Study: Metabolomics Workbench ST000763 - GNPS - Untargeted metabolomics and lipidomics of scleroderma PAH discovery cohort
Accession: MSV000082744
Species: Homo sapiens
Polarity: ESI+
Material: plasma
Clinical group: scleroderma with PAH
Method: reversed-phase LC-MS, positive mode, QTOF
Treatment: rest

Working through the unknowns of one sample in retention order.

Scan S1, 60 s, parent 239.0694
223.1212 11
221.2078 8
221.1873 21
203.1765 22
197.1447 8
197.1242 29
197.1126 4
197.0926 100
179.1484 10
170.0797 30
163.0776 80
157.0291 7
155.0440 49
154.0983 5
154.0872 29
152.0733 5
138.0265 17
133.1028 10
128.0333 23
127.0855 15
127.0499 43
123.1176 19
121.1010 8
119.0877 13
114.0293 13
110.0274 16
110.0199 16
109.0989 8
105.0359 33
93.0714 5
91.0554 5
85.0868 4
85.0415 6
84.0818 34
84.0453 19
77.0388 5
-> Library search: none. Formula: undetermined. Precursor loses C5H7NO3 to 110.0274. Small ions: 84.0453 C4H6NO+, 77.0388 C6H5+.

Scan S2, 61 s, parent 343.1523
326.2781 4
326.2415 8
308.2624 6
308.2299 4
302.1595 4
302.1452 12
301.1238 6
287.0717 7
283.2642 4
283.1882 4
265.1525 16
256.1693 8
214.1530 4
181.0794 3
163.0758 100 C10H11O2+
105.0346 38
88.1121 12
-> [M+H]+ of C20H22O5; probably Di(propylene glycol) dibenzoate, CC(COCC(C)OC(=O)c1ccccc1)OC(=O)c1ccccc1 or a near isomer. A better scan would help confirm this.
Structure candidates for C20H22O5 [M+H]+, most likely first: Di(propylene glycol) dibenzoate, CC(COCC(C)OC(=O)c1ccccc1)OC(=O)c1ccccc1, p=33%; 2-(2-benzoyloxypropoxy)propyl benzoate, CC(COC(=O)c1ccccc1)OCC(C)OC(=O)c1ccccc1, p=5%; 3-(3-benzoyloxypropoxy)propyl benzoate, O=C(OCCCOCCCOC(=O)c1ccccc1)c1ccccc1, p=4%; none of these, p=58%

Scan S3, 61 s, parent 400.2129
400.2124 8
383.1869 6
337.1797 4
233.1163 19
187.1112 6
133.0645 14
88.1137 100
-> Ion formula probably C23H30NO5+. Much of the strong signal is not assigned to this ion.

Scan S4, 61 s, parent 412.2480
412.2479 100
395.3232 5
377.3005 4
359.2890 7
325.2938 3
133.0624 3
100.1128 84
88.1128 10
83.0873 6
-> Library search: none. Candidate ion formulas, none certain: C25H34NO4+ (score 0.34, explains 40%). Small ions: 100.1128 C6H14N+, 88.1128 C5H14N+.

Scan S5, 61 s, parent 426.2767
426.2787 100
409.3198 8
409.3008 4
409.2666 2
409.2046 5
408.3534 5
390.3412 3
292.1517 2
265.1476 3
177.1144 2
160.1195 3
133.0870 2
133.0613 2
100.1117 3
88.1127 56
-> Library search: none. Formula: undetermined. Small ions: 100.1117 C6H14N+, 88.1127 C5H14N+.

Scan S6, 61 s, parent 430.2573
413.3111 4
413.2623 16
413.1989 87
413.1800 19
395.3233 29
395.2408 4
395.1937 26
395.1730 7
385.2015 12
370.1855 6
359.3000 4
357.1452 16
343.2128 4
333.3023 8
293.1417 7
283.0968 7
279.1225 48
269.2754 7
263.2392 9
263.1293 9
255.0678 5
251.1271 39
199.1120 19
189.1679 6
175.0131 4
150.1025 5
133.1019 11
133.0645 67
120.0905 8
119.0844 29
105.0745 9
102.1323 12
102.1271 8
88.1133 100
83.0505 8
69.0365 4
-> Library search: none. Formula: undetermined. Small ions: 133.1019 C10H13+, 102.1271 C6H16N+.

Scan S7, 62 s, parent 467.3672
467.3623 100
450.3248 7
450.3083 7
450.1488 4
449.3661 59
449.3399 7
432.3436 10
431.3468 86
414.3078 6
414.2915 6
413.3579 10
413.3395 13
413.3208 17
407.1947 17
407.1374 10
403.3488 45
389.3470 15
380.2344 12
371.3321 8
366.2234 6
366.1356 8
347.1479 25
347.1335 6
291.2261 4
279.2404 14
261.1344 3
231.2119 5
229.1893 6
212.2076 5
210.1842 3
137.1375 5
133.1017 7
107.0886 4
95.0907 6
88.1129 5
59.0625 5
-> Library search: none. Formula: undetermined. Precursor loses 2 H2O to 431.3468. Small ions: 133.1017 C10H13+, 88.1129 C5H14N+.

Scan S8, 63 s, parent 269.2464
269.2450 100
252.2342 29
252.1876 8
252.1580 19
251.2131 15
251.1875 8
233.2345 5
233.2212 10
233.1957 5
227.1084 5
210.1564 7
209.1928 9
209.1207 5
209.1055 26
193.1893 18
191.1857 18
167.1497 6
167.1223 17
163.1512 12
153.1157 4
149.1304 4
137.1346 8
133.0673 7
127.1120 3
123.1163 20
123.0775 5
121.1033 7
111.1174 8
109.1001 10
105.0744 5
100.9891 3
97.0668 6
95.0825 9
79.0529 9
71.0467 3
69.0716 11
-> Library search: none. Formula: undetermined. Small ions: 127.1120 C8H15O+, 123.1163 C9H15+, 111.1174 C8H15+.

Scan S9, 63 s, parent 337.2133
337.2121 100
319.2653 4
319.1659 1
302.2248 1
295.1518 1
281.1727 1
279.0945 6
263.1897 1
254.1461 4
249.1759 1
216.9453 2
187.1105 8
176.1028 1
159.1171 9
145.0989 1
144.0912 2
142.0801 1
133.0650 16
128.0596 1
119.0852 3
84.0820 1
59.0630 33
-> Ion formula probably C18H34KO3+. This ion alone may not settle the call.

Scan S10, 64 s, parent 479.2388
479.2391 100 precursor
462.3300 1
462.2298 3
461.3407 3
443.3457 4
438.1150 2
435.2737 2
425.3473 4
419.1823 47 C24H28NaO5+ (loss of C3H8O)
111.0936 2
88.1144 3
-> Ion formula probably C27H36NaO6+. A better scan would help confirm this.

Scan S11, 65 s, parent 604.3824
604.3810 100 precursor
587.3830 2 C34H53NO7+•
587.3574 6 C34H51O8+ (loss of NH3)
569.3614 1
569.3041 1
544.2596 2
544.1823 5
531.2985 16
517.3231 3
505.2279 4
503.3263 6 C29H45NO6+•
475.2280 5
475.1992 2
441.3128 3 C32H41O+
438.1903 2
437.1967 2
326.2307 5 C18H32NO4+
326.1747 3 C20H24NO3+
313.1567 1 C23H21O+
309.2018 2
306.2691 1
306.2271 3 C15H32NO5+
306.2054 5 C18H28NO3+
292.1201 1
263.1651 15 C16H23O3+
253.1429 2 C14H21O4+
207.1028 15
190.1042 2
177.1273 10 C12H17O+
177.1194 3
177.0987 2
174.1444 1
163.0737 2
102.1311 3
100.1123 5
88.1126 6
-> Ion formula probably C34H54NO8+. Likely class: Benzene and substituted derivatives.

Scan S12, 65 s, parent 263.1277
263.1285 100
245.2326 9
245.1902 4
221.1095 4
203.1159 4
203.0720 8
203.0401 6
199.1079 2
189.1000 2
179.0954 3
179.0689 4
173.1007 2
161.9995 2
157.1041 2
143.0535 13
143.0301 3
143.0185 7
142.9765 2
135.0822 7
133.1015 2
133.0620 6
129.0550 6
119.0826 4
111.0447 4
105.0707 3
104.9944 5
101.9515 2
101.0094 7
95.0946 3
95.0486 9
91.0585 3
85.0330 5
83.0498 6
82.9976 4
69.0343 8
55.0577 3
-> Ion formula probably C15H19O4+.

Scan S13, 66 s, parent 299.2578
299.2568 49 precursor
282.1714 5
281.2491 100 C18H33O2+ (loss of H2O)
263.2400 19
263.2256 5
253.2516 4
245.2230 17
243.0941 6
243.0605 10
235.2410 8 C17H31+ (loss of CH2O2 + H2O)
193.1591 6
189.1626 4
187.0024 43
179.1464 6
165.1567 5
165.1267 8
163.1497 5
161.1326 7 C12H17+
156.1088 4
153.0102 5
151.1132 5
149.0184 5
147.1189 5
130.9382 21
121.1040 7
111.1158 6
109.1009 6 C8H13+
97.1021 12 C7H13+
91.0558 5
88.1126 6
83.0867 8
81.0702 5 C6H9+
69.0680 6
67.0544 4
57.0734 6
55.0571 4
-> Ion formula C18H35O3+; adduct and structure open. A better scan would help confirm this.
Structure candidates for C18H34O3 [M+H]+, most likely first: FA 18:1+1O, CCCCCCCCC1OC1CCCCCCCC(=O)O, p=25%; 10-Oxooctadecanoic acid, CCCCCCCCC(=O)CCCCCCCCC(=O)O, p=16%; 4-Oxooctadecanoic acid, CCCCCCCCCCCCCCC(=O)CCC(=O)O, p=3%; none of these, p=56%

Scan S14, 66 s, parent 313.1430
313.1425 38 precursor
239.0681 5
205.0849 27 C12H13O3+
149.0227 100 C8H5O3+
91.0556 69
-> [M+H]+ of C19H20O4; probably Benzyl butyl phthalate, CCCCOC(=O)c1ccccc1C(=O)OCc1ccccc1 or a near isomer. Likely class: Benzene and substituted derivatives.
Structure candidates for C19H20O4 [M+H]+, most likely first: Benzyl butyl phthalate, CCCCOC(=O)c1ccccc1C(=O)OCc1ccccc1, p=45%; none of these, p=55%

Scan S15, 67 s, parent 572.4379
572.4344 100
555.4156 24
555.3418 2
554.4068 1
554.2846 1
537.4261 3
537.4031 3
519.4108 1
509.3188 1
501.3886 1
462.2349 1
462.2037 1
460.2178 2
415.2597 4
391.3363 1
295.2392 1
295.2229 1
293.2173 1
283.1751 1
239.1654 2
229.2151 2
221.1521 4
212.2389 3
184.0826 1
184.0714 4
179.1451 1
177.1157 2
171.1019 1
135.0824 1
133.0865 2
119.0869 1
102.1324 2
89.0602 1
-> Ion formula probably C28H62NO10+. A better scan would help confirm this.

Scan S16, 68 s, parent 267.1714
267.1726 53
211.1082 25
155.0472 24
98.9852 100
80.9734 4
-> Ion formula C12H28O4P+; adduct and structure open. May be an in-source fragment.
